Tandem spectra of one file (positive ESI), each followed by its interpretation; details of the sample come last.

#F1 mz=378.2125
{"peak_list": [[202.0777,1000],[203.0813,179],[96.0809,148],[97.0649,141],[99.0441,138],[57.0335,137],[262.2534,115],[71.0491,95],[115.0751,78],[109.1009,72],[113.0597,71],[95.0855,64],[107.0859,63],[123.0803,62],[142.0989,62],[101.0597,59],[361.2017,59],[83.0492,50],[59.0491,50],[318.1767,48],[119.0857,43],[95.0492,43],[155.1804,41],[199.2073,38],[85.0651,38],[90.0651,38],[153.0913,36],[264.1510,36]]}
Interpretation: Ion formula probably C17H32NO8+. Elutes at 535 s.
Peak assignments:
- 57.0335 C3H5O+
- 59.0491 C3H7O+
- 71.0491 C4H7O+
- 83.0492 C5H7O+
- 95.0492 C6H7O+
- 95.0855 C7H11+
- 97.0649 C6H9O+
- 99.0441 C5H7O2+
- 101.0597 C5H9O2+
- 107.0859 C8H11+
- 109.1009 C8H13+
- 113.0597 C6H9O2+
- 115.0751 C6H11O2+
- 119.0857 C9H11+
- 155.1804 C11H23+
Candidates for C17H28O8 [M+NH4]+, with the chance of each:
- C(OCC(COCC1CO1)(COCC1CO1)COCC1CO1)C1CO1 18%
- not listed 82%

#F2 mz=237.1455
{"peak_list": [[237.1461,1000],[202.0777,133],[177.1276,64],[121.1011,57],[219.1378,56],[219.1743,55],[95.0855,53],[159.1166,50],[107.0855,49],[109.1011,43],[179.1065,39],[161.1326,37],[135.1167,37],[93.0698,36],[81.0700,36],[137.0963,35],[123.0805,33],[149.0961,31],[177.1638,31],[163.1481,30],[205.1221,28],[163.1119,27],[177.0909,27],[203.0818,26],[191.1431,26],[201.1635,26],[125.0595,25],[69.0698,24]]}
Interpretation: Ion formula probably C12H22NaO3+. The call may need more than this one scan. Elutes at 536 s.
Peak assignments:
- 69.0698 C5H9+
- 81.0700 C6H9+
- 93.0698 C7H9+
- 95.0855 C7H11+
- 107.0855 C8H11+
- 109.1011 C8H13+
- 121.1011 C9H13+
- 125.0595 C7H9O2+
- 135.1167 C10H15+
- 137.0963 C9H13O+
- 149.0961 C10H13O+ (loss of C2H9NaO2)
- 159.1166 C12H15+ (loss of H7NaO3)
- 161.1326 C12H17+ (loss of H5NaO3)
- 163.1119 C11H15O+ (loss of CH7NaO2)
- 163.1481 C12H19+ (loss of H3NaO3)
- 177.1276 C12H17O+ (loss of H5NaO2)
- 237.1461 precursor

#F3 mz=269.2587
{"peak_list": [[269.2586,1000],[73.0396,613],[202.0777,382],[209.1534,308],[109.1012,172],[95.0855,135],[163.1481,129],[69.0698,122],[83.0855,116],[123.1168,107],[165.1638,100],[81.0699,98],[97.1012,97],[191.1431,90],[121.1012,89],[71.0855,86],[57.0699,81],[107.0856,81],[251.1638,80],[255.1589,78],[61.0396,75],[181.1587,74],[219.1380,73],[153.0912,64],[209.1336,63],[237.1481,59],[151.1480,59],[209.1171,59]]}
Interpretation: Ion formula probably C16H33N2O+. Elutes at 536 s.
Peak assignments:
- 57.0699 C4H9+
- 69.0698 C5H9+
- 71.0855 C5H11+
- 73.0396 C2H5N2O+
- 81.0699 C6H9+
- 83.0855 C6H11+
- 95.0855 C7H11+
- 97.1012 C7H13+
- 107.0856 C8H11+
- 109.1012 C8H13+
- 121.1012 C9H13+
- 123.1168 C9H15+
- 151.1480 C11H19+
- 165.1638 C12H21+
- 181.1587 C12H21O+ (loss of C4H12N2)
- 269.2586 precursor

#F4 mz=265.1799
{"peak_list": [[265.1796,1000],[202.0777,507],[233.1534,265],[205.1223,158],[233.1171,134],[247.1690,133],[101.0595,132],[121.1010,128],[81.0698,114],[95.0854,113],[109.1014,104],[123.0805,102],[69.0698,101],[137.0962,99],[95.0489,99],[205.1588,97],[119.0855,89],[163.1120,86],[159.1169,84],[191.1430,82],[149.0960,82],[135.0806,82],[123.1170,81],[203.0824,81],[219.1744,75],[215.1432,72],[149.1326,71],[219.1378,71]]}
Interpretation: Composition C16H25O3+; not identified further. Elutes at 537 s.
Peak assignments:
- 69.0698 C5H9+
- 81.0698 C6H9+
- 95.0489 C6H7O+
- 95.0854 C7H11+
- 101.0595 C5H9O2+
- 109.1014 C8H13+
- 119.0855 C9H11+
- 121.1010 C9H13+
- 123.1170 C9H15+
- 135.0806 C9H11O+
- 137.0962 C9H13O+
- 149.0960 C10H13O+
- 149.1326 C11H17+
- 159.1169 C12H15+
- 163.1120 C11H15O+
- 191.1430 C13H19O+ (loss of C3H6O2)
- 205.1223 C13H17O2+ (loss of C3H8O)
- 205.1588 C14H21O+ (loss of C2H4O2)
- 215.1432 C15H19O+ (loss of CH6O2)
- 219.1378 C14H19O2+ (loss of C2H6O)
- 219.1744 C15H23O+ (loss of CH2O2)
- 233.1534 C15H21O2+ (loss of CH4O)
- 247.1690 C16H23O2+ (loss of H2O)
- 265.1796 precursor

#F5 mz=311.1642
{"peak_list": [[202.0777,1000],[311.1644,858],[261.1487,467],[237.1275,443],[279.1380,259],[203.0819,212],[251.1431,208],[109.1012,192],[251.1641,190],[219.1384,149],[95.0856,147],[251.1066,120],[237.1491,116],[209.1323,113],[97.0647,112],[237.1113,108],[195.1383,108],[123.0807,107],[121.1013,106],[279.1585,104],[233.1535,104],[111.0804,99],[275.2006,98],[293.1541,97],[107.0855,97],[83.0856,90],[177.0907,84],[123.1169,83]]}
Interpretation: Ion formula probably C20H23O3+. Elutes at 537 s.
Peak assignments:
- 83.0856 C6H11+
- 95.0856 C7H11+
- 97.0647 C6H9O+
- 107.0855 C8H11+
- 109.1012 C8H13+
- 111.0804 C7H11O+
- 121.1013 C9H13+
- 123.1169 C9H15+
- 177.0907 C11H13O2+
- 195.1383 C12H19O2+
- 209.1323 C16H17+
- 219.1384 C14H19O2+ (loss of C6H4O)
- 237.1275 C17H17O+ (loss of C3H6O2)
- 251.1066 C17H15O2+ (loss of C3H8O)
- 251.1431 C18H19O+ (loss of C2H4O2)
- 261.1487 C16H21O3+ (loss of C4H2)
- 279.1380 C19H19O2+ (loss of CH4O)
- 293.1541 C20H21O2+ (loss of H2O)
- 311.1644 precursor

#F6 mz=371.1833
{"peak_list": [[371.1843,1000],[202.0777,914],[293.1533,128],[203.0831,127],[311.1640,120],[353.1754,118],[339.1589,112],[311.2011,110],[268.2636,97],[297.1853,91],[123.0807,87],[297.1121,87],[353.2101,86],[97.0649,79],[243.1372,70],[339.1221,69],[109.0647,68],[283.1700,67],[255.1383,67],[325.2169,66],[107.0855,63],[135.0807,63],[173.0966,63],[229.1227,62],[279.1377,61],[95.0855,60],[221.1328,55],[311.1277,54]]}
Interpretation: Ion formula probably C20H28NaO5+. The call may need more than this one scan. Elutes at 537 s.
Peak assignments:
- 95.0855 C7H11+
- 97.0649 C6H9O+
- 107.0855 C8H11+
- 109.0647 C7H9O+
- 135.0807 C9H11O+
- 173.0966 C12H13O+
- 221.1328 C17H17+
- 229.1227 C15H17O2+
- 243.1372 C16H19O2+
- 255.1383 C17H19O2+
- 279.1377 C19H19O2+ (loss of CH9NaO3)
- 283.1700 C19H23O2+ (loss of CH5NaO3)
- 293.1533 C20H21O2+ (loss of H7NaO3)
- 297.1853 C20H25O2+ (loss of H3NaO3)
- 311.1640 C20H23O3+ (loss of H5NaO2)
- 371.1843 precursor

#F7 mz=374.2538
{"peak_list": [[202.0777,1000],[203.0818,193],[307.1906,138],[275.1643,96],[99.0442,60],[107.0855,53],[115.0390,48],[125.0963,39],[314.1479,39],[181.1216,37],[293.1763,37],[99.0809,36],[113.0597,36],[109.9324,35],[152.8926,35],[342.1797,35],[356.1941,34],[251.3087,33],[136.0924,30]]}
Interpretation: Fragments with one fitting formula: 107.0855 C8H11+, 99.0442 C5H7O2+. Formula: undetermined. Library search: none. Elutes at 537 s.

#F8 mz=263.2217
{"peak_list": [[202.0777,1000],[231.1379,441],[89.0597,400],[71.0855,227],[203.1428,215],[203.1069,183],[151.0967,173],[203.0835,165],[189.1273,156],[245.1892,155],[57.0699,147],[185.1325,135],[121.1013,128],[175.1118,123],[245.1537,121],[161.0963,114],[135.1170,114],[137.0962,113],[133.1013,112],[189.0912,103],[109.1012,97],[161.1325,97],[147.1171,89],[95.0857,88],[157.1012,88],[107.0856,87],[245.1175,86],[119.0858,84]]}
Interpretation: Fragments with one fitting formula: 151.0967 C6H15O4+, 89.0597 C4H9O2+, 71.0855 C5H11+, 57.0699 C4H9+. Often a marker: 89.0597 (polyethylene glycol unit); isomers are possible. Formula: undetermined. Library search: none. Elutes at 538 s.

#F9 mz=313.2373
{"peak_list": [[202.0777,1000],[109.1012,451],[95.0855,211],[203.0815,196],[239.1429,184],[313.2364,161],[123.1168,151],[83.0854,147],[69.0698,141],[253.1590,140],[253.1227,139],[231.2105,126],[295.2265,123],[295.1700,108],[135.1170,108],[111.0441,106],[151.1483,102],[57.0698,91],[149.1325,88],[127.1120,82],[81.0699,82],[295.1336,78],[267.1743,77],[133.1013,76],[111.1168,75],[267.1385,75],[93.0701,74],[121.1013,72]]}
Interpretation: C18H33O4+; most likely C18H32O4 as [M+H]+. No structure assigned. Elutes at 538 s.

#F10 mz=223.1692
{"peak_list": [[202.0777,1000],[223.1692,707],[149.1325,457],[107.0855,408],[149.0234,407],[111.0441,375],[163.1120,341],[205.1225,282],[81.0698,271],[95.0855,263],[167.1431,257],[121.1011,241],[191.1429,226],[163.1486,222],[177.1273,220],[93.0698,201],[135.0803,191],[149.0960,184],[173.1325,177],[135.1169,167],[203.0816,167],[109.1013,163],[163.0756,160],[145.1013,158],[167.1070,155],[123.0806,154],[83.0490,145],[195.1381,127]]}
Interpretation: C14H23O2+; most likely C14H22O2 as [M+H]+. No structure assigned. Elutes at 541 s.
Peak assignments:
- 81.0698 C6H9+
- 83.0490 C5H7O+
- 93.0698 C7H9+
- 95.0855 C7H11+
- 107.0855 C8H11+
- 109.1013 C8H13+
- 111.0441 C6H7O2+
- 121.1011 C9H13+
- 135.0803 C9H11O+ (loss of C5H12O)
- 135.1169 C10H15+ (loss of C4H8O2)
- 145.1013 C11H13+ (loss of C3H10O2)
- 149.0960 C10H13O+ (loss of C4H10O)
- 149.1325 C11H17+ (loss of C3H6O2)
- 163.1120 C11H15O+ (loss of C3H8O)
- 163.1486 C12H19+ (loss of C2H4O2)
- 167.1070 C10H15O2+ (loss of C4H8)
- 167.1431 C11H19O+ (loss of C3H4O)
- 173.1325 C13H17+ (loss of CH6O2)
- 177.1273 C12H17O+ (loss of C2H6O)
- 191.1429 C13H19O+ (loss of CH4O)
- 195.1381 C12H19O2+ (loss of C2H4)
- 223.1692 precursor

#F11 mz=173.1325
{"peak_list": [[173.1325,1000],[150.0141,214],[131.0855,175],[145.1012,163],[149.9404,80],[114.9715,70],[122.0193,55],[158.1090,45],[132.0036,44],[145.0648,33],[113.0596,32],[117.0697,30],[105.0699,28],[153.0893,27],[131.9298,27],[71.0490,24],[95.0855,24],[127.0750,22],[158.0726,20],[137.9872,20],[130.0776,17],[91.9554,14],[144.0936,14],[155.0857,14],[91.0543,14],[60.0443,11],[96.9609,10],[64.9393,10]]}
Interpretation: Composition C13H17+; not identified further. Elutes at 541 s.

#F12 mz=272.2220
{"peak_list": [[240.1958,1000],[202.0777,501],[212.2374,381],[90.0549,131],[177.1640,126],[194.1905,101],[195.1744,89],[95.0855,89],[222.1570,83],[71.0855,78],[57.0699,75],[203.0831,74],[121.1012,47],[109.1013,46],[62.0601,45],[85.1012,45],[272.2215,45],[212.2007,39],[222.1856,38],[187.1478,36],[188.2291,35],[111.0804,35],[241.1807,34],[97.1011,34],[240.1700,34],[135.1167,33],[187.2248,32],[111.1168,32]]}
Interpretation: C15H30NO3+; most likely C15H29NO3 as [M+H]+. No structure assigned. Elutes at 541 s.
Peak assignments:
- 57.0699 C4H9+
- 62.0601 C2H8NO+
- 71.0855 C5H11+
- 85.1012 C6H13+
- 90.0549 C3H8NO2+
- 95.0855 C7H11+
- 109.1013 C8H13+
- 121.1012 C9H13+
- 177.1640 C13H21+ (loss of C2H9NO3)
- 194.1905 C13H24N+ (loss of C2H6O3)
- 195.1744 C13H23O+ (loss of C2H7NO2)
- 240.1958 C14H26NO2+ (loss of CH4O)
- 272.2215 precursor

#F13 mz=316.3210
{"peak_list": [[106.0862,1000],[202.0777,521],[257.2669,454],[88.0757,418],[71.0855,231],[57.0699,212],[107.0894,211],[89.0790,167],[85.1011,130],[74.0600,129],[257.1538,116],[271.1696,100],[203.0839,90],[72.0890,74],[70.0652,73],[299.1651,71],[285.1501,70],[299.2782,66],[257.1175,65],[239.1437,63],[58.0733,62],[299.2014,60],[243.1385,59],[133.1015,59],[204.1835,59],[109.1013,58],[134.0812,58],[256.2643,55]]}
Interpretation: Composition C19H42NO2+; not identified further. Elutes at 542 s.
Peak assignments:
- 57.0699 C4H9+
- 70.0652 C4H8N+
- 71.0855 C5H11+
- 74.0600 C3H8NO+
- 85.1011 C6H13+
- 88.0757 C4H10NO+
- 106.0862 C4H12NO2+
- 109.1013 C8H13+
- 256.2643 C16H34NO+ (loss of C3H8O)
Candidates, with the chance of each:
- Methyl stearate, CCCCCCCCCCCCCCCCCC(=O)OC as [M+NH4]+ 23%
- 2-[2-hydroxyethyl(pentadecyl)amino]ethanol, CCCCCCCCCCCCCCCN(CCO)CCO as [M+H]+ 22%
- FA 19:0, CCCCCCCCCCCCCCCCCCC(=O)O as [M+NH4]+ 19%
- not listed 36%

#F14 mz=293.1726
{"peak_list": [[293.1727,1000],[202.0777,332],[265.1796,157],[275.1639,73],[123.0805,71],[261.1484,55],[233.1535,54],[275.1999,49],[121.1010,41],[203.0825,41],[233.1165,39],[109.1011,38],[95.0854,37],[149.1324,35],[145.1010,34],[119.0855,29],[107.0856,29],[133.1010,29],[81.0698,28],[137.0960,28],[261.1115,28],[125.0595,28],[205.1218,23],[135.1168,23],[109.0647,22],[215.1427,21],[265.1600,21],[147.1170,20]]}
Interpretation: Composition C15H26NaO4+; not identified further. This ion alone may not settle the call. Elutes at 542 s.

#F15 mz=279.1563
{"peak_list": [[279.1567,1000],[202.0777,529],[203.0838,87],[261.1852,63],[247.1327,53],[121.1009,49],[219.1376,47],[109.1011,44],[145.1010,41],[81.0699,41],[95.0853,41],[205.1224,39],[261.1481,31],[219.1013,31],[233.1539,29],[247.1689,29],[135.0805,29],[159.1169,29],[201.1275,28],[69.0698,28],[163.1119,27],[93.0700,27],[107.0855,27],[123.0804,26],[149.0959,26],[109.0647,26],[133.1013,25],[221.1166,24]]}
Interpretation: Composition C14H24NaO4+; not identified further. This ion alone may not settle the call. Elutes at 543 s.

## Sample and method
Listed for the study as a whole: Synechococcus, environmental samples
Acquired on: Orbitrap Exploris 480
Material: marine DOM extract only
Method: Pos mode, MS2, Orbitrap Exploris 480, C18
Study: DOM Interlab Ring Trial LCMS - Lab 26
Accession: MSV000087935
